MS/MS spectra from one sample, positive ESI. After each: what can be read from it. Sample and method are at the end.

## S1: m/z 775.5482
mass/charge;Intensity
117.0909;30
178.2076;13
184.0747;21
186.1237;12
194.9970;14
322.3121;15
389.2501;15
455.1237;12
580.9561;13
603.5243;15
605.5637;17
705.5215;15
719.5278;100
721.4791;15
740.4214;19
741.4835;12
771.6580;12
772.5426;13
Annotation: Best ion formula, uncertain: C42H80O10P+. RT = 8.8 min

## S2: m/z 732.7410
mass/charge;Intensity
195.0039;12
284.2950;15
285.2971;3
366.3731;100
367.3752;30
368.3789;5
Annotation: Best ion formula, uncertain: C48H95N2O2+. What was isolated is the M+1 isotope of that ion. RT = 8.8 min

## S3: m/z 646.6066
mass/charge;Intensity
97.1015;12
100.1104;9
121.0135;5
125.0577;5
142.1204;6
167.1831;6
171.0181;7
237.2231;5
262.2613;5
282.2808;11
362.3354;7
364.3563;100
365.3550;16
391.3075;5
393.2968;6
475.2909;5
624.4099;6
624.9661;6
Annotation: By mass alone: 97.1015 C7H13+. Formula candidates: C42H80NO3+ 0.09. RT = 8.8 min

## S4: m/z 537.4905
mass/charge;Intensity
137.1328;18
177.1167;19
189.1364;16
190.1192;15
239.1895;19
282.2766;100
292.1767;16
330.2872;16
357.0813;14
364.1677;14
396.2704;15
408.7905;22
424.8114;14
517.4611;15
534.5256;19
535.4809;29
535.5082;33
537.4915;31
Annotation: By mass alone: 137.1328 C10H17+. RT = 8.9 min

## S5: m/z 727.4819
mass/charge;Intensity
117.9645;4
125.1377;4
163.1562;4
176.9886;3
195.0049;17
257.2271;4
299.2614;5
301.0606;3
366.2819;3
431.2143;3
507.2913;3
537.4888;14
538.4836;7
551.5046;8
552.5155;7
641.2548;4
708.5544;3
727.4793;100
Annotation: By mass alone: 163.1562 C6H19N4O+. RT = 8.9 min

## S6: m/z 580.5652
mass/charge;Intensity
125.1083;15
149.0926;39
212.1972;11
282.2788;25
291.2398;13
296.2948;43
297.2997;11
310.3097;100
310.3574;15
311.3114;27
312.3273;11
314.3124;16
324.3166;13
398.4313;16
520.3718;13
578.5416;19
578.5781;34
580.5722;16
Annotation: Best ion formula, uncertain: C37H74NO3+. RT = 9.0 min

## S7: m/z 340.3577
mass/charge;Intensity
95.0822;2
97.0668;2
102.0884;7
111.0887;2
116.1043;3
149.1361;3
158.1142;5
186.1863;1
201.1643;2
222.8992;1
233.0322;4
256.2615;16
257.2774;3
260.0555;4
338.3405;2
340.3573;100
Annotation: C22H46NO+; most likely C22H45NO as [M+H]+. No structure assigned. RT = 9.1 min

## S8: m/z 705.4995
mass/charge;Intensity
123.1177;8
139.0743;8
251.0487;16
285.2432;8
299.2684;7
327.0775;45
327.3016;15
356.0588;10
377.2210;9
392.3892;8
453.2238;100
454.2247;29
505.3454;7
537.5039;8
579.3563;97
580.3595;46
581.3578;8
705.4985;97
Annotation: Best ion formula, uncertain: C45H70O4P+. RT = 9.1 min

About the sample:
Acquired on: maXis
Study design: Fungus gardens of the ant Trachymyrmex septentrionalis were extracted and profiled by LC-MS/MS for metabolomics. Samples are numbered fungus garden extracts with no explicit treatment groups, alongside methanol blanks and standard mixes.
Method: C18 UHPLC, maXis Q-TOF ESI
Run type: blank
Dataset: 20180213 NSF FGA metadata MassIVE
Tags: Fungus-growing Ants, Trachymyrmex septentrionalis
MassIVE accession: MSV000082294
